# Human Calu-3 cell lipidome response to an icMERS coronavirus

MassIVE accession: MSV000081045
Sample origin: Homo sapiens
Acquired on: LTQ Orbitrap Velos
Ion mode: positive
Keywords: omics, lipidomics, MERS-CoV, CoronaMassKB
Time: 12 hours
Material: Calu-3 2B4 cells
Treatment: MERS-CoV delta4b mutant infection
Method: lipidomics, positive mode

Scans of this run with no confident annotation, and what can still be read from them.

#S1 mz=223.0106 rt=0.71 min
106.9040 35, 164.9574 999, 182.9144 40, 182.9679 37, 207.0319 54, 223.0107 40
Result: Reads as inorganic or metal-containing ion.

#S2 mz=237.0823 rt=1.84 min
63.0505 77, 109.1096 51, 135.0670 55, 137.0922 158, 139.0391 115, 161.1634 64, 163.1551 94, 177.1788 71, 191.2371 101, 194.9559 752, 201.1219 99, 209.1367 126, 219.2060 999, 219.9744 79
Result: Likely calcium adduct ion: CaC8H21O3S+. This scan alone may not settle the call.

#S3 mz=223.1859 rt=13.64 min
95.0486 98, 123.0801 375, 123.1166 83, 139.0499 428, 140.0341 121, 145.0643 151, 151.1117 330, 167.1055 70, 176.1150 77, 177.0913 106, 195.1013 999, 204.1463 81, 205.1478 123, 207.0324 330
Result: No confident formula. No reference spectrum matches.

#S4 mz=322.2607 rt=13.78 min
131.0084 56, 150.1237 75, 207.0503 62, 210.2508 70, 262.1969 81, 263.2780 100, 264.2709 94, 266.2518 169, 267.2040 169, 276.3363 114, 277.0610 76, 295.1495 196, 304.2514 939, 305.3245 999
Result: Neutral losses: H2O to 304.2514. No confident formula. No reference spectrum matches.

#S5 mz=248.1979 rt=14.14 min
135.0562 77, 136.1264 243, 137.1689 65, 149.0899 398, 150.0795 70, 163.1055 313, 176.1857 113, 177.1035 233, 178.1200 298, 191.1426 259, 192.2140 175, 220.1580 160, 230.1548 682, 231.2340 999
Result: The ion is C14H27NNaO+. This ion alone may not settle the call. Some main peaks are unassigned, so the spectrum may be mixed.

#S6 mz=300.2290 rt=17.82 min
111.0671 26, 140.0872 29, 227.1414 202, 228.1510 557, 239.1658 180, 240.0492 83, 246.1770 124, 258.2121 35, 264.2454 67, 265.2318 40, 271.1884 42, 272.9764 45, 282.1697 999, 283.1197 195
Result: The ion is C18H31NNaO+. This ion alone may not settle the call. Some main peaks are unassigned, so the spectrum may be mixed.

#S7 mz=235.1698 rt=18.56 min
95.0852 59 = C7H11+ loss of C8H12O2, 97.1008 34 = C7H13+ loss of C8H10O2, 109.1009 52 = C8H13+ loss of C7H10O2, 121.1009 38 = C9H13+ loss of C6H10O2, 123.0438 38 = C7H7O2+ loss of C8H16, 123.1166 33 = C9H15+ loss of C6H8O2, 133.1010 40 = C10H13+ loss of C5H10O2, 135.1166 38 = C10H15+ loss of C5H8O2, 147.1166 40 = C11H15+ loss of C4H8O2, 151.0751 68 = C9H11O2+ loss of C6H12, 165.0908 107 = C10H13O2+ loss of C5H10, 179.1065 148 = C11H15O2+ loss of C4H8, 217.1949 179, 235.1691 999 = precursor
Result: Ion C15H23O2+, likely [M+H]+ of C15H22O2; structure open.

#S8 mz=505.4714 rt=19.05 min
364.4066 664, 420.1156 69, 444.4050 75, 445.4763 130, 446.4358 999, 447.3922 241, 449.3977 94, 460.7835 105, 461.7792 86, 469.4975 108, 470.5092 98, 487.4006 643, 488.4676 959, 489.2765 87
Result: Candidate ion formulas, none certain: C32H61N2O2+ (score 0.69, explains 53%). Top candidate: [M+H]+ of C32H60N2O2. If C32H61N2O2+: fragment formulas: 447.3922 C28H51N2O2+, 446.4358 C30H56NO+. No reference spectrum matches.

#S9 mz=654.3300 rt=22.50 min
115.9692 46, 121.9837 39, 121.9895 41, 125.8888 41, 133.0996 50, 240.8644 42, 253.8651 48, 393.0868 74 = C15H23O8P2+, 462.5614 49, 525.1826 254, 581.2419 999 = C29H43O8P2+ loss of C4H11N, 588.6450 40, 637.3026 270 = C33H51O8P2+ loss of NH3
Result: Best ion formula, uncertain: C33H54NO8P2+. The call may need more than this one scan.
Chance of each structure for C33H50O8P2 [M+NH4]+: CC(C)(C)c1ccc(OP2(=O)OCC3(CO2)COP(=O)(Oc2ccc(C(C)(C)C)cc2C(C)(C)C)OC3)c(C(C)(C)C)c1 (0.30) | none of these (0.70)

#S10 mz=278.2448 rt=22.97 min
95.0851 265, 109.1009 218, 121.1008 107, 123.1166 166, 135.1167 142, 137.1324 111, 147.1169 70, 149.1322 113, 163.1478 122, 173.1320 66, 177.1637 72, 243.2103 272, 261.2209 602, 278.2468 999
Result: No confident formula. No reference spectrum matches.

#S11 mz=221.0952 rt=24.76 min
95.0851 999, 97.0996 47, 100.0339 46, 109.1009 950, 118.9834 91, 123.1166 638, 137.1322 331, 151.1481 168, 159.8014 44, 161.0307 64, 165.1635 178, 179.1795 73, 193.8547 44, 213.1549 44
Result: Low-mass fragments fit 137.1322 C10H17+, 123.1166 C9H15+, 109.1009 C8H13+, 95.0851 C7H11+. No confident formula. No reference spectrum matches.

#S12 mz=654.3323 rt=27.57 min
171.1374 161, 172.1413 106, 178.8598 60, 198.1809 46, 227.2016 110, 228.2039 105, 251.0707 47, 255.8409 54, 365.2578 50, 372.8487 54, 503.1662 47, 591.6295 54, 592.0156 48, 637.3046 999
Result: Candidate ion formulas, none certain: C30H56NO10S2+ (score 0.32, explains 41%); C42H44N3O4+ (score 0.21, explains 37%). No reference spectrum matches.

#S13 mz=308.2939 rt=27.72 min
95.0852 399 = C7H11+, 97.1008 258 = C7H13+, 109.1009 367 = C8H13+ loss of C12H25NO, 114.0911 164 = C6H12NO+ loss of C14H26, 121.1010 198 = C9H13+ loss of C11H25NO, 123.1167 223 = C9H15+ loss of C11H23NO, 135.1168 170 = C10H15+ loss of C10H23NO, 137.1324 155 = C10H17+ loss of C10H21NO, 147.1167 189 = C11H15+ loss of C9H23NO, 161.1323 170 = C12H17+ loss of C8H21NO, 175.1479 159, 273.2574 808 = C20H33+ loss of H2O + NH3, 291.2681 999 = C20H35O+ loss of NH3, 308.2943 834 = precursor
Result: Likely the lipid FA 20:2 amide (C20H37NO, [M+H]+).

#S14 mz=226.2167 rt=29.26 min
95.0854 38 = C7H11+ loss of C7H17NO, 97.1008 30 = C7H13+ loss of C7H15NO, 109.1009 38 = C8H13+ loss of C6H15NO, 111.0806 26 = C7H11O+ loss of C7H17N, 111.1165 41 = C8H15+ loss of C6H13NO, 114.0912 50 = C6H12NO+ loss of C8H16, 121.1010 29 = C9H13+ loss of C5H15NO, 128.1069 33 = C7H14NO+ loss of C7H14, 135.1168 44, 142.1225 34 = C8H16NO+ loss of C6H12, 167.1543 48, 191.1793 273 = C14H23+ loss of H2O + NH3, 209.1899 241 = C14H25O+ loss of NH3, 226.2164 999 = precursor
Result: Tentatively the lipid FA 14:1 amide (C14H27NO, [M+H]+).

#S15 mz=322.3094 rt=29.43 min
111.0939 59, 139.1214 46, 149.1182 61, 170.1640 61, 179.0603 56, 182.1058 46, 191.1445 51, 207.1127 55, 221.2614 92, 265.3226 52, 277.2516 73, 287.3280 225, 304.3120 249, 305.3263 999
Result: The ion is C21H40NO+. This scan alone may not settle the call. Some main peaks are unassigned, so the spectrum may be mixed.
